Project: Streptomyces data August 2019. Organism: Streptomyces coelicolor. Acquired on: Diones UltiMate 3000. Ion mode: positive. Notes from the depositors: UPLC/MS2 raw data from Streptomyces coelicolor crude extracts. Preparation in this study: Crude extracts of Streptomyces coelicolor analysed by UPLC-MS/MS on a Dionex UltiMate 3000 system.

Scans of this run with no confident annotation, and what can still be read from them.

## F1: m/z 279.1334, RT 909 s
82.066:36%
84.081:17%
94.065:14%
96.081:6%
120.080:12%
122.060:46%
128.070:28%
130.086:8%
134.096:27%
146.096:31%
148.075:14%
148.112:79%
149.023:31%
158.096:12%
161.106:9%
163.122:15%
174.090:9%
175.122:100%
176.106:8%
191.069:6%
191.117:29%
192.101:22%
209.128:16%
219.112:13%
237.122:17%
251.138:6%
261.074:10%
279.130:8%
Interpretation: Ion formula probably C14H19N2O4+.
Annotated peaks: 279.130: C14H19N2O4+ precursor; 251.138: C13H19N2O3+ (CO lost); 237.122: C12H17N2O3+ (C2H2O lost); 219.112: C12H15N2O2+ (C2H4O2 lost); 209.128: C11H17N2O2+ (C3H2O2 lost); 192.101: C11H14NO2+ (C3H5NO2 lost); 191.117: C11H15N2O+ (C3H4O3 lost); 191.069: C11H11O3+ (C3H8N2O lost); 176.106: C11H14NO+; 175.122: C11H15N2+; 174.090: C11H12NO+; 163.122: C10H15N2+; 161.106: C10H13N2+; 158.096: C11H12N+; 149.023: C8H5O3+; 148.112: C10H14N+; 148.075: C9H10NO+; 146.096: C10H12N+; 134.096: C9H12N+; 130.086: C6H12NO2+; 128.070: C6H10NO2+; 122.060: C7H8NO+; 120.080: C8H10N+; 96.081: C6H10N+; 94.065: C6H8N+; 84.081: C5H10N+; 82.066: C5H8N+

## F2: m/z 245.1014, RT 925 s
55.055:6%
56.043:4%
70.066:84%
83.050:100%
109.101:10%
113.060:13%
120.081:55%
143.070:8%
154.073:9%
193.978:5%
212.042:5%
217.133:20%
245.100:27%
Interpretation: Precursor loses C5H8O4 to 113.060, C6H10O5 to 83.050. By mass alone: 120.081 C8H10N+, 113.060 C6H9O2+, 109.101 C8H13+, 83.050 C5H7O+, 70.066 C4H8N+, 55.055 C4H7+. Formula: undetermined. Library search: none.

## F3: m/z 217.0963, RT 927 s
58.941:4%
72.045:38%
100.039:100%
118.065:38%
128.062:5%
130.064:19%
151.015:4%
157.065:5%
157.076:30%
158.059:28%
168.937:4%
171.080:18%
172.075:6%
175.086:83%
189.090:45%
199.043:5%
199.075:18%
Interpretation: Tentatively N-Acetyl-beta-oxotryptamine, CC(=O)NCC(=O)c1c[nH]c2ccccc12 or a related isomer (C12H12N2O2, [M+H]+).
Annotated peaks: 175.086: C10H11N2O+ (C2H2O lost); 172.075: C11H10NO+ (CH3NO lost); 158.059: C10H8NO+ (C2H5NO lost); 157.076: C10H9N2+ (C2H4O2 lost); 157.065: C11H9O+ (CH4N2O lost); 130.064: C9H8N+ (C3H5NO2 lost); 118.065: C8H8N+ (C4H5NO2 lost); 100.039: C4H6NO2+; 72.045: C3H6NO+
Possible structures for C12H12N2O2 [M+H]+ (probability): N-Acetyl-beta-oxotryptamine, CC(=O)NCC(=O)c1c[nH]c2ccccc12: 0.44; other: 0.56

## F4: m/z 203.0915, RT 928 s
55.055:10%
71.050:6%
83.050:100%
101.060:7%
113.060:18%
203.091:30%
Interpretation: C9H15O5+; most likely C9H14O5 as [M+H]+. No structure assigned.
Annotated peaks: 203.091: C9H15O5+ precursor; 113.060: C6H9O2+ (C3H6O3 lost); 101.060: C5H9O2+; 83.050: C5H7O+; 71.050: C4H7O+; 55.055: C4H7+
Possible structures (probability): CC(=O)OCC12COC(C)(OC1)OC2 as [M+H]+: 0.11; [3-(acetyloxymethyl)oxetan-3-yl]methyl acetate, CC(=O)OCC1(COC(C)=O)COC1 as [M+H]+: 0.11; CC(=O)OCC(CO)(CO)COC(C)=O as [M+H-H2O]+: 0.10; other: 0.68

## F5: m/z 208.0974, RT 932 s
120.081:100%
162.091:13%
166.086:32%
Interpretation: [M+H]+ of C11H13NO3; probably N-acetylphenylalanine, CC(=O)NC(Cc1ccccc1)C(=O)O or a near isomer.
Annotated peaks: 166.086: C9H12NO2+ (C2H2O lost); 162.091: C10H12NO+ (CH2O2 lost); 120.081: C8H10N+ (C3H4O3 lost)
Possible structures for C11H13NO3 [M+H]+ (probability): N-acetylphenylalanine, CC(=O)NC(Cc1ccccc1)C(=O)O: 0.46; other: 0.54

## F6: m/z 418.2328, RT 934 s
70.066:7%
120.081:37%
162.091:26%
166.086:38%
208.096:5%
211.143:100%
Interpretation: C22H32N3O5+; most likely C22H31N3O5 as [M+H]+. No structure assigned.
Annotated peaks: 211.143: C11H19N2O2+; 208.096: C11H14NO3+; 166.086: C9H12NO2+; 162.091: C10H12NO+; 120.081: C8H10N+; 70.066: C4H8N+

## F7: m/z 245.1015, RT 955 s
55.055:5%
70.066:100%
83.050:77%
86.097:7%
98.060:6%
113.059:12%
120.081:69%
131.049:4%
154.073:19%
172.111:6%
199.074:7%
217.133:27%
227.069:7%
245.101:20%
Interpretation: Precursor loses C5H8O4 to 113.059, C6H10O5 to 83.050. By mass alone: 120.081 C8H10N+, 98.060 C5H8NO+, 86.097 C5H12N+, 83.050 C5H7O+, 70.066 C4H8N+. Formula: undetermined. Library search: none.

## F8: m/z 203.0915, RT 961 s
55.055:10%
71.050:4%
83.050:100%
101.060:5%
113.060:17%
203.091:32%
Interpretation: C9H15O5+; most likely C9H14O5 as [M+H]+. No structure assigned. Class: Carboxylic acids and derivatives.
Annotated peaks: 203.091: C9H15O5+ precursor; 113.060: C6H9O2+ (C3H6O3 lost); 101.060: C5H9O2+; 83.050: C5H7O+; 71.050: C4H7O+; 55.055: C4H7+
Possible structures (probability): CC(=O)OCC12COC(C)(OC1)OC2 as [M+H]+: 0.14; [3-(acetyloxymethyl)oxetan-3-yl]methyl acetate, CC(=O)OCC1(COC(C)=O)COC1 as [M+H]+: 0.14; CC(=O)OCC(CO)(CO)COC(C)=O as [M+H-H2O]+: 0.10; other: 0.62

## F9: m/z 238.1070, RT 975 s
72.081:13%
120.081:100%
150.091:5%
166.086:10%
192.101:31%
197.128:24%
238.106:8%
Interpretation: Tentatively N-lactoyl-phenylalanine, CC(O)C(=O)NC(Cc1ccccc1)C(=O)O or a related isomer (C12H15NO4, [M+H]+).
Annotated peaks: 238.106: C12H16NO4+ precursor; 192.101: C11H14NO2+ (CH2O2 lost); 166.086: C9H12NO2+ (C3H4O2 lost); 150.091: C9H12NO+ (C3H4O3 lost); 120.081: C8H10N+; 72.081: C4H10N+
Possible structures for C12H15NO4 [M+H]+ (probability): N-lactoyl-phenylalanine, CC(O)C(=O)NC(Cc1ccccc1)C(=O)O: 0.17; 3-hydroxypropionyl phenylalanine, O=C(CCO)NC(Cc1ccccc1)C(=O)O: 0.04; other: 0.79

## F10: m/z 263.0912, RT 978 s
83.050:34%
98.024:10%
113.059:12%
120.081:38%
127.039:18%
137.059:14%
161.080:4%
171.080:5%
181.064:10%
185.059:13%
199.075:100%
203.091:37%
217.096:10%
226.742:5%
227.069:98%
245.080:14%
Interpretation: Precursor loses H2O to 245.080, 2 H2O to 227.069, CH2O2 + H2O to 199.075. By mass alone: 120.081 C8H10N+, 98.024 C4H4NO2+, 83.050 C5H7O+. Formula: undetermined. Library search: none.

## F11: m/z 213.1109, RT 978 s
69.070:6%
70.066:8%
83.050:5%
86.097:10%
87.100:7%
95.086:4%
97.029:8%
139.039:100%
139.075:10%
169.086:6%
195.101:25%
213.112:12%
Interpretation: Precursor loses H2O to 195.101. By mass alone: 97.029 C5H5O2+, 83.050 C5H7O+, 70.066 C4H8N+, 69.070 C5H9+. Formula: undetermined. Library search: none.

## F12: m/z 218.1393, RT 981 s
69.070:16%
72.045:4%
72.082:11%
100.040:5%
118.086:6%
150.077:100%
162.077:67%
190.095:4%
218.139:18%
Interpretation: C11H16N5+; most likely C11H15N5 as [M+H]+. No structure assigned. A better scan would help confirm this.
Annotated peaks: 218.139: C11H16N5+ precursor; 162.077: C7H8N5+ (C4H8 lost); 150.077: C6H8N5+ (C5H8 lost); 72.082: C4H10N+; 69.070: C5H9+
Possible structures for C11H15N5 [M+H]+ (probability): 9-methyl-N-(3-methylbut-2-enyl)purin-6-amine, CC(C)=CCNc1ncnc2c1ncn2C: 0.34; CC(C)=CCNc1ncnc2c1cnn2C: 0.16; N-methyl-N-(3-methylbut-2-enyl)-7H-purin-6-amine, CC(C)=CCN(C)c1ncnc2nc[nH]c12: 0.03; 7-methyl-N-(3-methylbut-2-enyl)purin-6-amine, CC(C)=CCNc1ncnc2ncn(C)c12: 0.03; other: 0.44

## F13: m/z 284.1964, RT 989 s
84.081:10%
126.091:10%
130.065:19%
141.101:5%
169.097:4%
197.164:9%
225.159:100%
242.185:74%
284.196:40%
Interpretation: C14H26N3O3+; most likely C14H25N3O3 as [M+H]+. No structure assigned.
Annotated peaks: 284.196: C14H26N3O3+ precursor; 242.185: C12H24N3O2+ (C2H2O lost); 225.159: C12H21N2O2+ (C2H5NO lost); 197.164: C11H21N2O+ (C3H5NO2 lost); 169.097: C8H13N2O2+; 141.101: C7H13N2O+; 130.065: C9H8N+; 126.091: C7H12NO+; 84.081: C5H10N+
Possible structures for C14H25N3O3 [M+H]+ (probability): CC(=O)NCCCCC1NC(=O)C(CC(C)C)NC1=O (in silico): 0.13; other: 0.87

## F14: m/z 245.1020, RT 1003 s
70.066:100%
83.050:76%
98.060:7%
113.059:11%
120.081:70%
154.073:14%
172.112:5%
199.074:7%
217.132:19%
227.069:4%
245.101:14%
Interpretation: Precursor loses C5H8O4 to 113.059, C6H10O5 to 83.050. By mass alone: 120.081 C8H10N+, 83.050 C5H7O+, 70.066 C4H8N+. Tentative formulas, best first: C12H13N4O2+ (score 0.31, explains 78%). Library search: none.

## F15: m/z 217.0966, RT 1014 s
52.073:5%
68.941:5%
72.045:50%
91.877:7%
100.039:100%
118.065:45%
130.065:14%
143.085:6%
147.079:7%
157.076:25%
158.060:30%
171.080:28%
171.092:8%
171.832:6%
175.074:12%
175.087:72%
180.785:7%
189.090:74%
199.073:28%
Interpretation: Tentatively N-Acetyl-beta-oxotryptamine, CC(=O)NCC(=O)c1c[nH]c2ccccc12 or a related isomer (C12H12N2O2, [M+H]+).
Annotated peaks: 175.087: C10H11N2O+ (C2H2O lost); 175.074: C11H11O2+ (CH2N2 lost); 171.092: C11H11N2+ (CH2O2 lost); 158.060: C10H8NO+ (C2H5NO lost); 157.076: C10H9N2+ (C2H4O2 lost); 147.079: C10H11O+ (C2H2N2O lost); 143.085: C11H11+ (CH2N2O2 lost); 130.065: C9H8N+ (C3H5NO2 lost); 118.065: C8H8N+ (C4H5NO2 lost); 100.039: C4H6NO2+; 72.045: C3H6NO+
Possible structures for C12H12N2O2 [M+H]+ (probability): N-Acetyl-beta-oxotryptamine, CC(=O)NCC(=O)c1c[nH]c2ccccc12: 0.44; other: 0.56

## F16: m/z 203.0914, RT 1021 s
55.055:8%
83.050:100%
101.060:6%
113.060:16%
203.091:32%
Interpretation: C9H15O5+; most likely C9H14O5 as [M+H]+. No structure assigned.
Annotated peaks: 203.091: C9H15O5+ precursor; 113.060: C6H9O2+ (C3H6O3 lost); 101.060: C5H9O2+; 83.050: C5H7O+; 55.055: C4H7+
Possible structures (probability): CC(=O)OCC12COC(C)(OC1)OC2 as [M+H]+: 0.14; [3-(acetyloxymethyl)oxetan-3-yl]methyl acetate, CC(=O)OCC1(COC(C)=O)COC1 as [M+H]+: 0.14; CC(=O)OCC(CO)(CO)COC(C)=O as [M+H-H2O]+: 0.10; other: 0.62

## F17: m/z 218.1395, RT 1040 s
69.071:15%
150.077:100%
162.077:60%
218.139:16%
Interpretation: [M+H]+ of C11H15N5; best candidate, uncertain: 9-methyl-N-(3-methylbut-2-enyl)purin-6-amine, CC(C)=CCNc1ncnc2c1ncn2C.
Annotated peaks: 218.139: C11H16N5+ precursor; 162.077: C7H8N5+ (C4H8 lost); 150.077: C6H8N5+ (C5H8 lost); 69.071: C5H9+
Possible structures for C11H15N5 [M+H]+ (probability): 9-methyl-N-(3-methylbut-2-enyl)purin-6-amine, CC(C)=CCNc1ncnc2c1ncn2C: 0.50; CC(C)=CCNc1ncnc2c1cnn2C: 0.07; 7-methyl-N-(3-methylbut-2-enyl)purin-6-amine, CC(C)=CCNc1ncnc2ncn(C)c12: 0.07; other: 0.36

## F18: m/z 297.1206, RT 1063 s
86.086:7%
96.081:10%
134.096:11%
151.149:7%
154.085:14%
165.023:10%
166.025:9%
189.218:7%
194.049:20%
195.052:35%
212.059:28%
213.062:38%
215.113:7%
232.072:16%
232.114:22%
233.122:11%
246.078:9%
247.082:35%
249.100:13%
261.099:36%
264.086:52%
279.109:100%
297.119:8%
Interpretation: Precursor loses H2O to 279.109, 2 H2O to 261.099. By mass alone: 134.096 C9H12N+, 96.081 C6H10N+. Tentative formulas, best first: C15H18N2NaO3+ (score 0.20, explains 74%). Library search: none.

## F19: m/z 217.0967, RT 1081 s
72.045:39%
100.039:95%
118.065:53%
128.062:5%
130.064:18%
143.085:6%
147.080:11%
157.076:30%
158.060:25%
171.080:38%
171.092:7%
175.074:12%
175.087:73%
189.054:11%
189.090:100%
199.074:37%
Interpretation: Composition C12H13N2O2+; not identified further. Class: Indoles and derivatives.
Annotated peaks: 175.087: C10H11N2O+ (C2H2O lost); 175.074: C11H11O2+ (CH2N2 lost); 171.092: C11H11N2+ (CH2O2 lost); 158.060: C10H8NO+ (C2H5NO lost); 157.076: C10H9N2+ (C2H4O2 lost); 147.080: C10H11O+ (C2H2N2O lost); 143.085: C11H11+ (CH2N2O2 lost); 130.064: C9H8N+ (C3H5NO2 lost); 118.065: C8H8N+ (C4H5NO2 lost); 100.039: C4H6NO2+; 72.045: C3H6NO+
